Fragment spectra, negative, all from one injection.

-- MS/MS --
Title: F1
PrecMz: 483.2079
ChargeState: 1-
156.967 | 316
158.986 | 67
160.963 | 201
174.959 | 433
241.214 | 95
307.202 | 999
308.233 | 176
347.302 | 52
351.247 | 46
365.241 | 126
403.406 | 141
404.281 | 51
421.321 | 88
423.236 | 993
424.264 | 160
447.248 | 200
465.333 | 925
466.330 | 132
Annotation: Composition C20H35O13-; not identified further. This scan alone may not settle the call. Much of the strong signal is not assigned to this ion. Retention 36.1 min. Collision energy 35.

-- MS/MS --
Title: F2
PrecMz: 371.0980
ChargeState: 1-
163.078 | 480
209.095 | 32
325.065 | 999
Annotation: Ion formula probably C16H19O10-. This scan alone may not settle the call. Much of the strong signal is not assigned to this ion. Retention 35.8 min. Collision energy 35.

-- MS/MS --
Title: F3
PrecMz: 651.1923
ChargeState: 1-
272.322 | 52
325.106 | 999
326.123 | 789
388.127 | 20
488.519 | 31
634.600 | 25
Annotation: Ion formula probably C30H35O16-. Retention 36.0 min. Collision energy 35.

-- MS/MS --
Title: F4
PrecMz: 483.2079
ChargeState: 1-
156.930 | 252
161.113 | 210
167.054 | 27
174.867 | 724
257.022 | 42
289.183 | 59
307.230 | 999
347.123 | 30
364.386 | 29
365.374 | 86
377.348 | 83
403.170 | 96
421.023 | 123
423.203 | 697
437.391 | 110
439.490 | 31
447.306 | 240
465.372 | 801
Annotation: Composition C20H35O13-; not identified further. This scan alone may not settle the call. Much of the strong signal is not assigned to this ion. Retention 36.1 min. Collision energy 35.

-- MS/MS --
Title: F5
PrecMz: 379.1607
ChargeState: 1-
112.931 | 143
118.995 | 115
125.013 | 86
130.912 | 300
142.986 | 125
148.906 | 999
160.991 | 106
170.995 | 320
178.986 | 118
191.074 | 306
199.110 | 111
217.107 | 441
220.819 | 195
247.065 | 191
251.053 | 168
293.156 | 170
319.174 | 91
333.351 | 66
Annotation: Ion formula probably C16H27O10-. Another ion of the same compound would help confirm this. Much of the strong signal is not assigned to this ion. Retention 35.5 min. Collision energy 35.

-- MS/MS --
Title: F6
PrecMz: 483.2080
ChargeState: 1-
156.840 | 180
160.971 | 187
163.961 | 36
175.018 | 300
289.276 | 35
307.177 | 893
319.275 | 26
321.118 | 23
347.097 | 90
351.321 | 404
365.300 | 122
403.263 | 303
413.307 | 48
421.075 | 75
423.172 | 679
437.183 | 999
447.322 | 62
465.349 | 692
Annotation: Ion formula probably C20H35O13-. Much of the strong signal is not assigned to this ion. Retention 35.7 min. Collision energy 35.

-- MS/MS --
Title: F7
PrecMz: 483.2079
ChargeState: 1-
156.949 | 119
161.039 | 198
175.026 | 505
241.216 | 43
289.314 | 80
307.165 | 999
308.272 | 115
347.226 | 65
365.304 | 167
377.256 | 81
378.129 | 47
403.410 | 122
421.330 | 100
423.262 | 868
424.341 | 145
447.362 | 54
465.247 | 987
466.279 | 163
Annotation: Composition C20H35O13-; not identified further. This scan alone may not settle the call. Much of the strong signal is not assigned to this ion. Retention 36.2 min. Collision energy 35.

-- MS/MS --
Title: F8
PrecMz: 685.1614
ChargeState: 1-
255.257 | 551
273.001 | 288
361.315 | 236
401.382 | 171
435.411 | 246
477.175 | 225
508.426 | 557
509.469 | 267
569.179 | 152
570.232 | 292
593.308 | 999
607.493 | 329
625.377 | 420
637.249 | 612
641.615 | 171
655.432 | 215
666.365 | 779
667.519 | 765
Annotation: Ion formula probably C29H33O19-. Much of the strong signal is not assigned to this ion. Retention 36.6 min. Collision energy 35.

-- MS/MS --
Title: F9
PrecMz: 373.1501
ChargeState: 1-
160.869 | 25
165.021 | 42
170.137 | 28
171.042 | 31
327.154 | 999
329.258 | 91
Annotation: Ion formula probably C17H25O9-. This scan alone may not settle the call. Much of the strong signal is not assigned to this ion. Retention 36.5 min. Collision energy 35.

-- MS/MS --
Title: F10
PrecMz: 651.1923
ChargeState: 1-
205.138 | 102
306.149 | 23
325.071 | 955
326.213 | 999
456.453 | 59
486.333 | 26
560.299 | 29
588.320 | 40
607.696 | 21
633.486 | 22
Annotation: Ion formula probably C30H35O16-. Much of the strong signal is not assigned to this ion. Retention 36.1 min. Collision energy 35.

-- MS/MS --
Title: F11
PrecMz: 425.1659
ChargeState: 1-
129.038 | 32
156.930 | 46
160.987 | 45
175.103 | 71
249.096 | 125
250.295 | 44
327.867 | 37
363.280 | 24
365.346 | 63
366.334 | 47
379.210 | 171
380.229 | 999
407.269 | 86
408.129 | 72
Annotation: Composition C17H29O12-; not identified further. Another ion of the same compound would help confirm this. Much of the strong signal is not assigned to this ion. Retention 35.5 min. Collision energy 35.

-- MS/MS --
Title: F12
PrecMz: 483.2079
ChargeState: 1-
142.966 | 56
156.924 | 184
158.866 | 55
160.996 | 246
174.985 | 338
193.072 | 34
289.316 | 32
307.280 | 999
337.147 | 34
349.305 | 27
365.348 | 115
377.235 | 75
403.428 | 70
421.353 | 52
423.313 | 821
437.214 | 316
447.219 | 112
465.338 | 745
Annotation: Composition C20H35O13-; not identified further. This scan alone may not settle the call. Much of the strong signal is not assigned to this ion. Retention 36.2 min. Collision energy 35.

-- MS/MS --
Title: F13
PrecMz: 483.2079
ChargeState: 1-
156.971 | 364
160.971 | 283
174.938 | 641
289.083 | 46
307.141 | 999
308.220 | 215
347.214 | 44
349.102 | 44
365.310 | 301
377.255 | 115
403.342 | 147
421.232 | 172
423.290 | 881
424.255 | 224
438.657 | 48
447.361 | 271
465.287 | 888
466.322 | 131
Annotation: Composition C20H35O13-; not identified further. This scan alone may not settle the call. Much of the strong signal is not assigned to this ion. Retention 36.2 min. Collision energy 35.

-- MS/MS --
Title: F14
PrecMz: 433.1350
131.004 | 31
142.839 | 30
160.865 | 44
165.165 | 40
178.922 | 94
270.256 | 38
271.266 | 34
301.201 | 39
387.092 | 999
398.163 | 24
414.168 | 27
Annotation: Ion formula probably C18H25O12-. Confidence 0.69. The spectrum may be mixed. Retention 36.4 min. Collision energy 35.
Peak formulas, by exact mass: 387.092 C16H19O11- (C2H6O lost)

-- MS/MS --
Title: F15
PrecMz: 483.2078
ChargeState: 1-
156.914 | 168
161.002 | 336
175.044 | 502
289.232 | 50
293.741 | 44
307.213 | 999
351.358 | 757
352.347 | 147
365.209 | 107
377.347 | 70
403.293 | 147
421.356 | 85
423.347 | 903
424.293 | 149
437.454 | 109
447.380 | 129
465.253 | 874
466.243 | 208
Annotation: Composition C20H35O13-; not identified further. This scan alone may not settle the call. Much of the strong signal is not assigned to this ion. Retention 35.8 min. Collision energy 35.

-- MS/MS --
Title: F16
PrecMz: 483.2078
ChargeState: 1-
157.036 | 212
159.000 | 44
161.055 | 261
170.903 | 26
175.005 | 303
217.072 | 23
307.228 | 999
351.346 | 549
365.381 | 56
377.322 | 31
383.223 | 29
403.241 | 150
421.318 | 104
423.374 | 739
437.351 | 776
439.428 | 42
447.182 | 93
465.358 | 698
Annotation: Composition C20H35O13-; not identified further. This scan alone may not settle the call. Much of the strong signal is not assigned to this ion. Retention 35.7 min. Collision energy 35.

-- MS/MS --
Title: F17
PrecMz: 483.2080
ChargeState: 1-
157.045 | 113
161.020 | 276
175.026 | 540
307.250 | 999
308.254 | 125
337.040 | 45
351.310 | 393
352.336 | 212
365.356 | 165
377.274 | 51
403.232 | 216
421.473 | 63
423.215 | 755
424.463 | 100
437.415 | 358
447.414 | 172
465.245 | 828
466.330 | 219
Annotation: Ion formula probably C20H35O13-. Much of the strong signal is not assigned to this ion. Retention 35.6 min. Collision energy 35.

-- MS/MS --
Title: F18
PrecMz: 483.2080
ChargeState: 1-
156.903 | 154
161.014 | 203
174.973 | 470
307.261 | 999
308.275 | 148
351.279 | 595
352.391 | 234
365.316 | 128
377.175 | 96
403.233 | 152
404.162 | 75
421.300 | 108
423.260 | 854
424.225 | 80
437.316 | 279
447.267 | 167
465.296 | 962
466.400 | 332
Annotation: Ion formula probably C20H35O13-. Much of the strong signal is not assigned to this ion. Retention 35.7 min. Collision energy 35.

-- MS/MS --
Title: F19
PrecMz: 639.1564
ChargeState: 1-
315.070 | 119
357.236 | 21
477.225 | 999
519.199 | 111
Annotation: Ion formula probably C28H31O17-. Another ion of the same compound would help confirm this. Much of the strong signal is not assigned to this ion. Retention 36.6 min. Collision energy 35.

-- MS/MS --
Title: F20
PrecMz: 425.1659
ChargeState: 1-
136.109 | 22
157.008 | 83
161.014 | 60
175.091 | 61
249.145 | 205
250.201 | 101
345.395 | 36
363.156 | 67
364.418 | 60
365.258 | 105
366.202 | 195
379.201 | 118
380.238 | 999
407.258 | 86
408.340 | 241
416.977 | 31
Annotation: Ion formula probably C17H29O12-. This scan alone may not settle the call. Much of the strong signal is not assigned to this ion. Retention 35.5 min. Collision energy 35.

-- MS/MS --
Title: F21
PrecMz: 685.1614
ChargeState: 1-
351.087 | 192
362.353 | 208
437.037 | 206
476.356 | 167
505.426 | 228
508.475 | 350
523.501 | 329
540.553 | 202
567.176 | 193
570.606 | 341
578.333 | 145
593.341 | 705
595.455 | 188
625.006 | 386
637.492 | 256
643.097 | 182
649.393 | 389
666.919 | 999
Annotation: Ion formula probably C29H33O19-. Much of the strong signal is not assigned to this ion. Retention 36.5 min. Collision energy 35.

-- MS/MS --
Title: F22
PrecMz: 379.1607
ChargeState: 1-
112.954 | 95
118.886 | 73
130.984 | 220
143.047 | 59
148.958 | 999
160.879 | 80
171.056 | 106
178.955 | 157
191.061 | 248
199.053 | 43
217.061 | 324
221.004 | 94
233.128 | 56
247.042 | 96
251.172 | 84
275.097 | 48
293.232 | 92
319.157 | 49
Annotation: Ion formula probably C16H27O10-. Another ion of the same compound would help confirm this. Much of the strong signal is not assigned to this ion. Retention 35.5 min. Collision energy 35.

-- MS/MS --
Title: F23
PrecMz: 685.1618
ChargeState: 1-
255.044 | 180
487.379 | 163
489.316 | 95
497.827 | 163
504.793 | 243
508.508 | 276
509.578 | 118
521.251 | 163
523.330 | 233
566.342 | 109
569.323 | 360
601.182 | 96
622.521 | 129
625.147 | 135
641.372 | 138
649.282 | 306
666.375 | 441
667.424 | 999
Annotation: Ion formula probably C29H33O19-. Much of the strong signal is not assigned to this ion. Retention 36.5 min. Collision energy 35.

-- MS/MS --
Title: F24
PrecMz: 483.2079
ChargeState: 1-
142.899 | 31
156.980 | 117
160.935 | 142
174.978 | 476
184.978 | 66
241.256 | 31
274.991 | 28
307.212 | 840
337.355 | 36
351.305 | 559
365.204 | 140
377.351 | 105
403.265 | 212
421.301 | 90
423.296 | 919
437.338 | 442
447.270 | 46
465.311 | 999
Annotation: Composition C20H35O13-; not identified further. This scan alone may not settle the call. Much of the strong signal is not assigned to this ion. Retention 35.8 min. Collision energy 35.

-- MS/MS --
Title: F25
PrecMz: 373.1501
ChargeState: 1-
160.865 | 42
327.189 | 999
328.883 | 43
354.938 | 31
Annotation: Ion formula probably C17H25O9-. Much of the strong signal is not assigned to this ion. Retention 36.6 min. Collision energy 35.

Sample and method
Listed for the study as a whole: Petroselinum crispum, blank sample
MS platform: LTQ-FT (Thermo Fisher Scientific)
Sample: organism: Petroselinum crispum; cultivar: Paramount; treatment: cultivation shelf grown; tissue: shoot
Dataset: LC-MS analysis of parsley
Accession: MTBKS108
